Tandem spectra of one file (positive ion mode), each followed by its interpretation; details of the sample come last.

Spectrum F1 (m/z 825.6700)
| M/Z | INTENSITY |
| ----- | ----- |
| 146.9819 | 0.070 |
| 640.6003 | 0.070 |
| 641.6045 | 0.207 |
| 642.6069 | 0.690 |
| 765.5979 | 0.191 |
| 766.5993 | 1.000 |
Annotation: Ion formula probably C46H93N2NaO6P+. What was isolated is the M+2 isotope of that ion. Confidence 0.73. Observed at 23.7 min.

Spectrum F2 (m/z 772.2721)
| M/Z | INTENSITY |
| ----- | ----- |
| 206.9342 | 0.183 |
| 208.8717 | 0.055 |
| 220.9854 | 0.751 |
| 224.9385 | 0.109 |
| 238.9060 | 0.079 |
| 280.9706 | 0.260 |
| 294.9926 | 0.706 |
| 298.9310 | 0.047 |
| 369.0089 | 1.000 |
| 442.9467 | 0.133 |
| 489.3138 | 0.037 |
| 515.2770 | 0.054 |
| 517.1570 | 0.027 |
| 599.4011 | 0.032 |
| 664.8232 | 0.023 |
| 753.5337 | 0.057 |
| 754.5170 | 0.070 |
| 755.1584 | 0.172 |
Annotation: Likely siloxane background ion. This scan alone may not settle the call. Confidence 0.93. Observed at 23.8 min.

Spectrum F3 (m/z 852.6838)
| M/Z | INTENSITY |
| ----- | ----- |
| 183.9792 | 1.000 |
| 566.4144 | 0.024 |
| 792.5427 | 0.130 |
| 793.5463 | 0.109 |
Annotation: Likely the lipid PC O-42:4 (C50H94NO7P, [M+H]+). This scan alone may not settle the call. Confidence 0.75. Observed at 23.9 min.

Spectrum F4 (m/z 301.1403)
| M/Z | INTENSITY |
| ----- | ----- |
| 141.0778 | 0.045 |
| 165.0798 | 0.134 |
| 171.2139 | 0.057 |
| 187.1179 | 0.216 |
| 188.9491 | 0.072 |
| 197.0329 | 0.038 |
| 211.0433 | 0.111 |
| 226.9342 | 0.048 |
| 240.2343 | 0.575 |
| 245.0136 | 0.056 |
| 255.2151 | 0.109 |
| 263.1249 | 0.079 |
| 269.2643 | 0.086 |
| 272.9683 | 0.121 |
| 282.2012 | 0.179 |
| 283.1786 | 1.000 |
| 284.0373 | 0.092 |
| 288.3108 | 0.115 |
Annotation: Ion formula C16H22NaO4+; adduct and structure open. Another ion of the same compound would help confirm this. Some main peaks are unassigned, so the spectrum may be mixed. Observed at 23.9 min.

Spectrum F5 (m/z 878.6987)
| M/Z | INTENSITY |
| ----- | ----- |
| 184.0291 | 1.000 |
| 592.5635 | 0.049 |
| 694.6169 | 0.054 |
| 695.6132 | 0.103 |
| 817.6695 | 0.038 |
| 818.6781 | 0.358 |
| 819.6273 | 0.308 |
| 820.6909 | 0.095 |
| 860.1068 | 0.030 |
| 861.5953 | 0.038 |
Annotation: Likely the lipid PC O-44:5 (C52H96NO7P, [M+H]+). This scan alone may not settle the call. Confidence 0.73. Observed at 24.0 min.
Peak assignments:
m/z 184.0291 C8H9O3P+•
m/z 695.6132 C50H79O+
m/z 818.6781 C50H93NO5P+ (loss of C2H4O2)
m/z 819.6273 C49H88O7P+ (loss of C3H9N)
m/z 820.6909 C50H95NO5P+ (loss of C2H2O2)

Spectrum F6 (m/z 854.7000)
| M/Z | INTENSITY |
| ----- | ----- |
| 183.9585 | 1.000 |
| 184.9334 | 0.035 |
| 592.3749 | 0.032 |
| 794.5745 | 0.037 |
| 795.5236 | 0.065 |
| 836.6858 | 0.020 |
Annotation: Ion formula probably C50H97NO7P+. This scan alone may not settle the call. Some main peaks are unassigned, so the spectrum may be mixed. Observed at 24.0 min.

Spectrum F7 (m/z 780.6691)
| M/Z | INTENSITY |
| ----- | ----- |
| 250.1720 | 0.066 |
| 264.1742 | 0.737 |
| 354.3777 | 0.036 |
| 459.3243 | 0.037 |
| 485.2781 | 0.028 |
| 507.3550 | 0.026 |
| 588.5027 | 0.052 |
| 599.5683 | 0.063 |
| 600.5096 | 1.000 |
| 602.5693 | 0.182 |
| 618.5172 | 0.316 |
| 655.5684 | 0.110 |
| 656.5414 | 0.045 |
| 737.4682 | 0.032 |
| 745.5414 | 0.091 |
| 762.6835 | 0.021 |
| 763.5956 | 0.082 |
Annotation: Ion formula C47H90NO7+; adduct and structure open. This scan alone may not settle the call. Observed at 24.0 min.

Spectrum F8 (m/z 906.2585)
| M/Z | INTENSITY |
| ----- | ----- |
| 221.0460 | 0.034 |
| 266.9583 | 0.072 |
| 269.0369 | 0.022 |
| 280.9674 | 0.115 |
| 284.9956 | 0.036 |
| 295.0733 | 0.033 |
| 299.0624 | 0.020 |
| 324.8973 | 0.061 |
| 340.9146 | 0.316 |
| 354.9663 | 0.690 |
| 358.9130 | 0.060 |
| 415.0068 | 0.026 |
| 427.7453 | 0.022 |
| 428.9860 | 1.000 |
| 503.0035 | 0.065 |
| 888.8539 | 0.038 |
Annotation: Likely siloxane background ion. This scan alone may not settle the call. Confidence 0.93. Observed at 24.0 min.

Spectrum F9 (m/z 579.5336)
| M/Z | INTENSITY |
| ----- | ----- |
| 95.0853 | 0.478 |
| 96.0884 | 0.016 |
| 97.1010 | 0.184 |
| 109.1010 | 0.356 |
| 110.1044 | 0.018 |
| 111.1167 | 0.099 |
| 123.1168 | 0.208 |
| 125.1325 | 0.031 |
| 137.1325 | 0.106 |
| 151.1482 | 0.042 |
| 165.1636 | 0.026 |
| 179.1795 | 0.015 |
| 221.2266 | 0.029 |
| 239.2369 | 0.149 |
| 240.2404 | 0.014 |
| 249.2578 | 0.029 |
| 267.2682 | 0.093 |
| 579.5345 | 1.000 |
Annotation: Ion formula probably C37H71O4+. Observed at 24.1 min.
Peak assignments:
m/z 95.0853 C7H11+
m/z 97.1010 C7H13+
m/z 109.1010 C8H13+
m/z 111.1167 C8H15+
m/z 123.1168 C9H15+
m/z 125.1325 C9H17+
m/z 137.1325 C10H17+
m/z 151.1482 C11H19+
m/z 165.1636 C12H21+
m/z 221.2266 C16H29+
m/z 239.2369 C16H31O+
m/z 249.2578 C18H33+
m/z 267.2682 C18H35O+
m/z 579.5345 precursor

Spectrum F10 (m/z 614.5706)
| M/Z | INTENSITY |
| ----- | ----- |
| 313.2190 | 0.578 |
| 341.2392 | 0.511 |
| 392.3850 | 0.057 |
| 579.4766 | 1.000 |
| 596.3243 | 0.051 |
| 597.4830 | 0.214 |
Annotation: Ion formula probably C37H76NO5+. This scan alone may not settle the call. Some main peaks are unassigned, so the spectrum may be mixed. Observed at 24.1 min.

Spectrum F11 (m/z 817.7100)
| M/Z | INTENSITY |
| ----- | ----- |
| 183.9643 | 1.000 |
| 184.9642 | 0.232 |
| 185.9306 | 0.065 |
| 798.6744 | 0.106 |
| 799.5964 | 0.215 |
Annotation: Ion formula probably C47H98N2O6P+. This scan alone may not settle the call. Some main peaks are unassigned, so the spectrum may be mixed. Observed at 24.1 min.

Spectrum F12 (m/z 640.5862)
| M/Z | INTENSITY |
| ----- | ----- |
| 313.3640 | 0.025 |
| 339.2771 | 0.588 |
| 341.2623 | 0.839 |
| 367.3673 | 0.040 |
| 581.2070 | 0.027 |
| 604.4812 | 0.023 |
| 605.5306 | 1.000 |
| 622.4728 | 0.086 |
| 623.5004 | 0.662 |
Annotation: Ion formula probably C39H78NO5+. Some main peaks are unassigned, so the spectrum may be mixed. Observed at 24.2 min.

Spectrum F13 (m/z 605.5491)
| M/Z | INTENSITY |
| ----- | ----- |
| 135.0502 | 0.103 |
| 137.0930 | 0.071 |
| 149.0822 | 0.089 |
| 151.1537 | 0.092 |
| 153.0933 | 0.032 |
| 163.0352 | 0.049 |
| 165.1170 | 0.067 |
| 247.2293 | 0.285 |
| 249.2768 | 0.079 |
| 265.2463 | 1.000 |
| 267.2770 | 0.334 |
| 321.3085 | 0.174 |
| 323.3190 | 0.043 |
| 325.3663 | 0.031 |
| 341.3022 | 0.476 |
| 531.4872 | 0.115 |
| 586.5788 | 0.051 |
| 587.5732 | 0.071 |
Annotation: Ion formula probably C39H73O4+. Some main peaks are unassigned, so the spectrum may be mixed. Observed at 24.2 min.

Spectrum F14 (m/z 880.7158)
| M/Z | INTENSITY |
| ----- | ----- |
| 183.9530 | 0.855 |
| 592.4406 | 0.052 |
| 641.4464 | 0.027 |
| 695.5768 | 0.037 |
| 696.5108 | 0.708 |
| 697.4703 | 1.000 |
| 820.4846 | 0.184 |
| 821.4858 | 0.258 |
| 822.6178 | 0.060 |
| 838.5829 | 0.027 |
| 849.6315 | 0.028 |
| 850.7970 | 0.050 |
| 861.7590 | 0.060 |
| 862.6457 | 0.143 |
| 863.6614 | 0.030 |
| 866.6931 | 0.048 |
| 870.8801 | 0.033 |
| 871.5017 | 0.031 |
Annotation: Ion formula probably C52H99NO7P+. This scan alone may not settle the call. Some main peaks are unassigned, so the spectrum may be mixed. Observed at 24.3 min.

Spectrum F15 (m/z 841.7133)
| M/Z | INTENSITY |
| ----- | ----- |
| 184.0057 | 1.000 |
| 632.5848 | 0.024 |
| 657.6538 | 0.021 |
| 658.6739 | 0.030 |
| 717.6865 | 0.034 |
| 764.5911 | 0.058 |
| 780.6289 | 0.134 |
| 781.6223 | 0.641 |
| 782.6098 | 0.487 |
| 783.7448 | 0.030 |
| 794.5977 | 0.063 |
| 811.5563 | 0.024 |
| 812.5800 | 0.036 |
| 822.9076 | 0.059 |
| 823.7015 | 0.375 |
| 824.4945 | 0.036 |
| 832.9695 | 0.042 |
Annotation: Ion formula C49H98N2O6P+; adduct and structure open. This scan alone may not settle the call. Observed at 24.3 min.

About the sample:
Organism or sample type: Homo sapiens
Instrument: LTQ Velos ETD
Material: blood plasma
Clinical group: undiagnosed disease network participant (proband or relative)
Method: LC-MS/MS lipidomics, positive mode
Title: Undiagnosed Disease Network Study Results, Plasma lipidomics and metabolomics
